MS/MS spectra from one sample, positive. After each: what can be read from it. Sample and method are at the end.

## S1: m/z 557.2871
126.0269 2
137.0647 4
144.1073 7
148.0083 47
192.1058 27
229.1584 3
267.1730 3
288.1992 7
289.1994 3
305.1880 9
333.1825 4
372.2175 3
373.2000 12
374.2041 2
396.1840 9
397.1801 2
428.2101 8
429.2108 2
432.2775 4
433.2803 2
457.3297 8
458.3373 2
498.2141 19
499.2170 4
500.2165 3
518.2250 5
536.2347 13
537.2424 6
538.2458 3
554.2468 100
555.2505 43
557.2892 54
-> Ion formula probably C25H46N2NaO8S+. Another ion of the same compound would help confirm this. tR 278 s.

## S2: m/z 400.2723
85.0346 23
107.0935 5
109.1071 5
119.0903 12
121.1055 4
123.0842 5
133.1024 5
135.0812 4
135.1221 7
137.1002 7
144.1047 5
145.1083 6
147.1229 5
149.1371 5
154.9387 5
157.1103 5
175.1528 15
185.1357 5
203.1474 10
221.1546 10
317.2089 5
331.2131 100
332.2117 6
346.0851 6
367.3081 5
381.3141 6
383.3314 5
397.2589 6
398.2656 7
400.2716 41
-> Ion formula probably C21H38NO6+. Estimated probability 0.75. tR 281 s.
Annotated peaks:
  m/z 133.1024 C10H13+
  m/z 135.0812 C9H11O+
  m/z 221.1546 C14H21O2+ (loss of C7H17NO4)
  m/z 331.2131 C17H31O6+ (loss of C4H7N)
  m/z 332.2117 C16H30NO6+ (loss of C5H8)

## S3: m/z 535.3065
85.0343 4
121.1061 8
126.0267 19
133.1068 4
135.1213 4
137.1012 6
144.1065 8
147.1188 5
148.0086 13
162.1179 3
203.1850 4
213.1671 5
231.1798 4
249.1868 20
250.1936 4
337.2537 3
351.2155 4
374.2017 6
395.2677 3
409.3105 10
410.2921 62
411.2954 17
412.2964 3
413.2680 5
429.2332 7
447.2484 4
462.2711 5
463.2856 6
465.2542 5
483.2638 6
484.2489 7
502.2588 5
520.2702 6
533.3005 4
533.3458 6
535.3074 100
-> Ion formula probably C25H47N2O8S+. Estimated probability 0.64. tR 278 s.
Annotated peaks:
  m/z 133.1068 C7H17S+
  m/z 147.1188 C11H15+
  m/z 148.0086 C4H6NO3S+
  m/z 203.1850 C12H27S+
  m/z 213.1671 C13H25S+
  m/z 231.1798 C13H27OS+
  m/z 249.1868 C16H25O2+
  m/z 374.2017 C18H32NO5S+ (loss of C7H15NO3)
  m/z 395.2677 C19H39O8+ (loss of C6H8N2S)
  m/z 465.2542 C22H41O8S+ (loss of C3H6N2)
Ranked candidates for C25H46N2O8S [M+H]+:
  C[N+](C)(C)CC(CC(=O)[O-])OC(=O)CCCCCCCC=CCCCCCC(=O)NCCS(=O)(=O)O (in silico), p=0.22
  none of these, p=0.78

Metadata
Instrument: impact
Method: LC-MS C18 positive ESI, maXis Impact
Run type: pooled QC
